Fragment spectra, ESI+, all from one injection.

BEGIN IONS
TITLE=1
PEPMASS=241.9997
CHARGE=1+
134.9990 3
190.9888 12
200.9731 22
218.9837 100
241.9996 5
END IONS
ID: Likely inorganic or metal-containing ion. Confidence 0.80. RT = 33 s

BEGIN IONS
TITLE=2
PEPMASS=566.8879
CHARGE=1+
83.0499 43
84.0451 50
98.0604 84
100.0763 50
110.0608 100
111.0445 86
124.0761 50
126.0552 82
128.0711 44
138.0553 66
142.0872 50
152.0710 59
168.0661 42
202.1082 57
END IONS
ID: Small ions: 168.0661 C8H10NO3+, 152.0710 C8H10NO2+, 142.0872 C7H12NO2+, 138.0553 C7H8NO2+, 128.0711 C6H10NO2+, 126.0552 C6H8NO2+, 124.0761 C7H10NO+, 111.0445 C6H7O2+, 110.0608 C6H8NO+, 100.0763 C5H10NO+, 98.0604 C5H8NO+, 84.0451 C4H6NO+, 83.0499 C5H7O+. RT = 37 s

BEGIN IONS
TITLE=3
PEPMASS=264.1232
144.0657 1 C6H10NO3+
160.1121 3 C11H14N+
190.1226 1 C12H16NO+ loss of C2H2O3
196.0969 3 C10H14NO3+ loss of C4H4O
200.1067 1
202.1228 2 C13H16NO+ loss of CH2O3
204.1020 1 C12H14NO2+ loss of C2H4O2
204.1383 1
218.1174 4
220.1318 2
228.1033 1 C14H14NO2+ loss of 2 H2O
246.1129 8 C14H16NO3+ loss of H2O
246.1500 3
264.1241 100 precursor
END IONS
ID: C14H18NO4+; most likely C14H17NO4 as [M+H]+. No structure assigned. Confidence 0.70. RT = 37 s

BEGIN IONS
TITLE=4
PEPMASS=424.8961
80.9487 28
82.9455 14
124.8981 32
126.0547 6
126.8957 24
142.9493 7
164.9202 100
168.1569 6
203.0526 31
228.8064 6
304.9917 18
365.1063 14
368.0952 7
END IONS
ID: Likely inorganic or metal-containing ion. Confidence 0.80. RT = 36 s

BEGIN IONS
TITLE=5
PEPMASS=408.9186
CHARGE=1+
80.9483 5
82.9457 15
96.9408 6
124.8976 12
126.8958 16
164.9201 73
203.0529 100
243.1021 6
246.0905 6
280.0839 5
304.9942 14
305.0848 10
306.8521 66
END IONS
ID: Likely inorganic or metal-containing ion. Confidence 0.80. RT = 36 s

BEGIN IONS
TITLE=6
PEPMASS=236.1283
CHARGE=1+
88.0764 2 C4H10NO+
121.0763 5
138.0553 2 C7H8NO2+ loss of C6H10O
146.0811 2 C6H12NO3+ loss of C7H6
172.1123 5 C12H14N+ loss of CH2O2 + H2O
174.1279 3 C12H16N+ loss of CH2O3
176.1067 3
190.1227 3 C12H16NO+ loss of CH2O2
192.1018 2 C11H14NO2+ loss of C2H4O
200.1072 11 C13H14NO+ loss of 2 H2O
218.0823 2
218.1181 18 C13H16NO2+ loss of H2O
218.1523 4
236.1288 100 precursor
END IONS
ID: C13H18NO3+; most likely C13H17NO3 as [M+H]+. No structure assigned. Confidence 0.89. RT = 38 s.
Ranked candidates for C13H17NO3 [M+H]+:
  Virosine B, O=C1C=C2CC3C(O)CC2(O1)C1CCCCN31 (0.08)
  O=C1C=C2CC(O)C3CC2(O1)C1CCCCN31 (0.04)
  not listed (0.88)

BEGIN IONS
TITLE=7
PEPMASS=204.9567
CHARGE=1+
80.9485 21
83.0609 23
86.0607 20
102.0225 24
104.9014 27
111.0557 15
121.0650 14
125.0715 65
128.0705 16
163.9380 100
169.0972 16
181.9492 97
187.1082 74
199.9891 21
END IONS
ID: Likely inorganic or metal-containing ion. A better scan would help confirm this. Confidence 0.78. RT = 35 s

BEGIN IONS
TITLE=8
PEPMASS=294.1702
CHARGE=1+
96.0812 1 C6H10N+
230.1181 1 C14H16NO2+ loss of C2H8O2
230.1544 1 C15H20NO+ loss of CH2O2 + H2O
232.1329 1
234.1495 1 C14H20NO2+ loss of C2H4O2
248.0910 1
248.1658 2 C15H22NO2+ loss of CH2O2
258.1118 1
276.0882 1
276.1246 3
276.1605 3 C16H22NO3+ loss of H2O
276.1967 2
277.1196 1
294.1710 100 precursor
END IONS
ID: Ion formula C16H24NO4+; adduct and structure open. Confidence 1.00. RT = 40 s

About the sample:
Source given for the study: environmental samples
Instrument: Q Exactive
Preparation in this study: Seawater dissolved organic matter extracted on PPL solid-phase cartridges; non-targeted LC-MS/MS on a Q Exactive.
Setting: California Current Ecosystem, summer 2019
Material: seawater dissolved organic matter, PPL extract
Extract: PPL solid-phase extraction
Title: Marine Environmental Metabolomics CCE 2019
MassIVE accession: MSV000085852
